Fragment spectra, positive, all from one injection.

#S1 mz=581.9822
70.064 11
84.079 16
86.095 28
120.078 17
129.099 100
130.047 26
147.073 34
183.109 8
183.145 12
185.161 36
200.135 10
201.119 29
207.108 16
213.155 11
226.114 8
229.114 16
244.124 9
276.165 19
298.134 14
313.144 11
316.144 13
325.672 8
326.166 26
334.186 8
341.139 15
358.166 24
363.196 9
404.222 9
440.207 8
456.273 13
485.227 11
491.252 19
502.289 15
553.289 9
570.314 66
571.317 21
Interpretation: Small ions: 86.095 C5H12N+, 84.079 C5H10N+, 70.064 C4H8N+. Possible markers: 86.095 (leucine or isoleucine immonium), 84.079 (lysine or pipecolate immonium). Eluted at 3.5 min.

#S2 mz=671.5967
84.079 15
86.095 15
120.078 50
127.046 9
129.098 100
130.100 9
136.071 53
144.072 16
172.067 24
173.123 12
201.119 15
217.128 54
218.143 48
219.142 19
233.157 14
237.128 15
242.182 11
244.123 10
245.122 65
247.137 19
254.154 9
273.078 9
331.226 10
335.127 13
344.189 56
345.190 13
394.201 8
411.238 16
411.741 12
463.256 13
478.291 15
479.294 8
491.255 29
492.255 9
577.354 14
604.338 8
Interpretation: Small ions: 86.095 C5H12N+, 84.079 C5H10N+. Possible markers: 86.095 (leucine or isoleucine immonium), 84.079 (lysine or pipecolate immonium). Eluted at 4.3 min.

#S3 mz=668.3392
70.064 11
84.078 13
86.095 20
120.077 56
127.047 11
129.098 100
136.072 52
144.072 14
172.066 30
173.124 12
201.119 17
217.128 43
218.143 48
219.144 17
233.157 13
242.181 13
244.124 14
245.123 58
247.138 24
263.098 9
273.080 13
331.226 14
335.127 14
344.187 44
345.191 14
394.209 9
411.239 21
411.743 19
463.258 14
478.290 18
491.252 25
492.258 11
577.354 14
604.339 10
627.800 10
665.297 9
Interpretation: Small ions: 86.095 C5H12N+, 70.064 C4H8N+. Possible markers: 86.095 (leucine or isoleucine immonium). Eluted at 4.3 min.

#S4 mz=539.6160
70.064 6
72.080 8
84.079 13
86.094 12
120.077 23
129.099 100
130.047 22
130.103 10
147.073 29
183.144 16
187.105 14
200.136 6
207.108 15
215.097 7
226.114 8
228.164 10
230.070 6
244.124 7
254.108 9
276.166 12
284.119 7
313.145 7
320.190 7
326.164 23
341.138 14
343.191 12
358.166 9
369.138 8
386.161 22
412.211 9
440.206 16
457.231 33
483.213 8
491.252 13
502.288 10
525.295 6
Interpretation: Small ions: 84.079 C5H10N+, 72.080 C4H10N+, 70.064 C4H8N+. Eluted at 3.3 min.

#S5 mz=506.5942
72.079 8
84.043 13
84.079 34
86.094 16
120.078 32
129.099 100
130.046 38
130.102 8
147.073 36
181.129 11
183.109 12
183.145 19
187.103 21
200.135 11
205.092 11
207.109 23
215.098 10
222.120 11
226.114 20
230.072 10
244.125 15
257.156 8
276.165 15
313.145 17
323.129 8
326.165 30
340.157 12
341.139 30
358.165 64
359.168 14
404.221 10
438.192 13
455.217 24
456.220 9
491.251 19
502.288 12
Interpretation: Small ions: 86.094 C5H12N+, 84.079 C5H10N+, 72.079 C4H10N+. Possible markers: 86.094 (leucine or isoleucine immonium), 84.079 (lysine or pipecolate immonium). Eluted at 3.2 min.

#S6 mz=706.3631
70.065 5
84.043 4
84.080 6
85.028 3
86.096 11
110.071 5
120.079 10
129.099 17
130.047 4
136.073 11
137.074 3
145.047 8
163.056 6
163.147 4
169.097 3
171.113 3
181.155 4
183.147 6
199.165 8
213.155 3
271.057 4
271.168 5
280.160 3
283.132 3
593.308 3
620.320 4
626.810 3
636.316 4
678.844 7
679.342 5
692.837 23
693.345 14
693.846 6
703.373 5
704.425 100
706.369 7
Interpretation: Small ions: 86.096 C5H12N+, 84.080 C5H10N+. Eluted at 3.8 min.

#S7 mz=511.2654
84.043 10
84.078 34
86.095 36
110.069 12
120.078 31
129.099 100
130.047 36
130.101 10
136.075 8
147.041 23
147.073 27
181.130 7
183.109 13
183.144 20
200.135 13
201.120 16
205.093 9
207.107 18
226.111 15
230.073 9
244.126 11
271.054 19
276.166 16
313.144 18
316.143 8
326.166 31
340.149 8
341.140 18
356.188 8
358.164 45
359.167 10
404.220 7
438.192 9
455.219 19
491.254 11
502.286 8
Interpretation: Losses from the precursor: HF to 491.254. Small ions: 86.095 C5H12N+. Possible markers: 86.095 (leucine or isoleucine immonium). Eluted at 3.4 min.

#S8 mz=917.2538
271.054 100
272.058 17
273.060 2
301.064 14
302.067 2
433.104 17 C28H17O5+
434.108 4
463.115 2
755.203 19
756.207 8
757.209 2
917.253 10 C39H49O25+ precursor
Interpretation: Tentative composition C39H49O25+. Estimated probability 0.60. Eluted at 3.3 min.

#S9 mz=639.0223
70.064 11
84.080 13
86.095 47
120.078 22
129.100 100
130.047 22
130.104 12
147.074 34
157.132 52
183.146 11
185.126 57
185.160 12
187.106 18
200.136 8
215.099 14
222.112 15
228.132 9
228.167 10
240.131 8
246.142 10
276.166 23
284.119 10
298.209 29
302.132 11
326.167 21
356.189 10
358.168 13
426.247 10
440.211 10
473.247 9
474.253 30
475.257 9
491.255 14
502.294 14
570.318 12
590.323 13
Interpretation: Small ions: 147.074 C5H11N2O3+, 86.095 C5H12N+, 84.080 C5H10N+, 70.064 C4H8N+. Possible markers: 86.095 (leucine or isoleucine immonium). Eluted at 3.7 min.

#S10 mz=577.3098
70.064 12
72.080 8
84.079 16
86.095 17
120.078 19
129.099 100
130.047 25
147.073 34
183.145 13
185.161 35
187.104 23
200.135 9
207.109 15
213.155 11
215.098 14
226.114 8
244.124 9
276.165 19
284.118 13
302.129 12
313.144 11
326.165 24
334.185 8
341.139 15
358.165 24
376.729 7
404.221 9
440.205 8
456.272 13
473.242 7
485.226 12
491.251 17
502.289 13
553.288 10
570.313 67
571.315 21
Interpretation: Small ions: 86.095 C5H12N+, 84.079 C5H10N+, 72.080 C4H10N+, 70.064 C4H8N+. Possible markers: 86.095 (leucine or isoleucine immonium), 84.079 (lysine or pipecolate immonium). Eluted at 3.4 min.

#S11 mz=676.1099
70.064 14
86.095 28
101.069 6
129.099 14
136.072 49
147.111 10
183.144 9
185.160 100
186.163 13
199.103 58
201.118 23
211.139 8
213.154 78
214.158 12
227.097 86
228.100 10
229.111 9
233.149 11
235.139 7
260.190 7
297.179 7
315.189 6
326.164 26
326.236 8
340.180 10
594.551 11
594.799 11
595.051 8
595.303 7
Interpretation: Small ions: 147.111 C6H15N2O2+, 101.069 C4H9N2O+, 86.095 C5H12N+, 70.064 C4H8N+. Possible markers: 86.095 (leucine or isoleucine immonium). Eluted at 3.9 min.

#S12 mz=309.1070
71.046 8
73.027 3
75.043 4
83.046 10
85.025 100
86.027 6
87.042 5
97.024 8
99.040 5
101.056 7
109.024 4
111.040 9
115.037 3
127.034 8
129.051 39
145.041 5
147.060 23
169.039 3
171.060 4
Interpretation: No confident match or formula. Eluted at 4.0 min.

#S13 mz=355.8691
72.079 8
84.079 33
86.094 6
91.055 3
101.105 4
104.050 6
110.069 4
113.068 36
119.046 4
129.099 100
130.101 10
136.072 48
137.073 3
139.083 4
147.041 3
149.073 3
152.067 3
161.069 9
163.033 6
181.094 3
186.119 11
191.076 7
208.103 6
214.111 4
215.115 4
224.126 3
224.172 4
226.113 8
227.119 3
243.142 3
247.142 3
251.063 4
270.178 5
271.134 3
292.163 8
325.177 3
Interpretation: Small ions: 84.079 C5H10N+, 72.079 C4H10N+. Possible markers: 84.079 (lysine or pipecolate immonium). Eluted at 3.3 min.

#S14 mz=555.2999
72.080 4 C4H10N+
84.080 12 C5H10N+
86.095 23 C5H12N+
101.070 7 C4H9N2O+
104.052 9
110.069 7 C5H8N3+
120.079 9
128.104 6
129.099 54
130.102 6
132.098 11
136.073 20
157.099 4 C12H13+
159.081 4
173.126 100 C8H17N2O2+
174.130 10
201.121 25 C9H17N2O3+
205.093 7 C6H13N4O4+
222.117 4
229.112 6 C5H17N4O6+
245.181 7
251.100 11
257.157 7 C11H21N4O3+
260.102 8 C13H14N3O3+
292.160 9
316.146 22
373.188 5
389.177 5 C18H29O9+ loss of C8H14N4
407.192 5
420.221 6 C19H34NO9+ loss of C7H9N3
451.215 4 C21H31N4O7+ loss of C5H12O2
479.204 5
517.226 7
518.215 5
535.248 16
536.248 6
Interpretation: Tentative composition C26H43N4O9+. Another ion of the same compound would help confirm this. Estimated probability 0.66. Eluted at 3.7 min.

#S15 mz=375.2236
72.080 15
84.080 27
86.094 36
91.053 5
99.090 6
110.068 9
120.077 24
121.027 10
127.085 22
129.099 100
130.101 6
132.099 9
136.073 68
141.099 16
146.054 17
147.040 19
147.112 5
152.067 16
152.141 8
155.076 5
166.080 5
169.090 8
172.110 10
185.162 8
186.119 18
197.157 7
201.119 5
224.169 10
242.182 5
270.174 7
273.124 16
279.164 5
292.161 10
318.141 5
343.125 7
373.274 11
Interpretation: Small ions: 99.090 C5H11N2+, 86.094 C5H12N+, 84.080 C5H10N+, 72.080 C4H10N+. Possible markers: 86.094 (leucine or isoleucine immonium), 84.080 (lysine or pipecolate immonium). Eluted at 3.4 min.

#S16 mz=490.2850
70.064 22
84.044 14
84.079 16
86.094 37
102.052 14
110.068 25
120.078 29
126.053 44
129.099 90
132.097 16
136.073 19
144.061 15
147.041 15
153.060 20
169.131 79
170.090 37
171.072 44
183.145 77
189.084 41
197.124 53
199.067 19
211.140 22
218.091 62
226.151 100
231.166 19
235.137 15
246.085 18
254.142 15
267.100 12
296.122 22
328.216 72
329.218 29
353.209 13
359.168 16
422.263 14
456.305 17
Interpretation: Small ions: 86.094 C5H12N+, 84.079 C5H10N+, 70.064 C4H8N+. Possible markers: 86.094 (leucine or isoleucine immonium), 84.079 (lysine or pipecolate immonium), 70.064 (proline immonium). Eluted at 3.4 min.

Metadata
Source: Solanum tuberosum
Instrument: maXis
Preparation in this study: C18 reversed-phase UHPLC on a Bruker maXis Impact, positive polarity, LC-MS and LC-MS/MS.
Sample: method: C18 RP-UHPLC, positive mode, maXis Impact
Dataset: Food potato 2018
Tags: Food, potato
MassIVE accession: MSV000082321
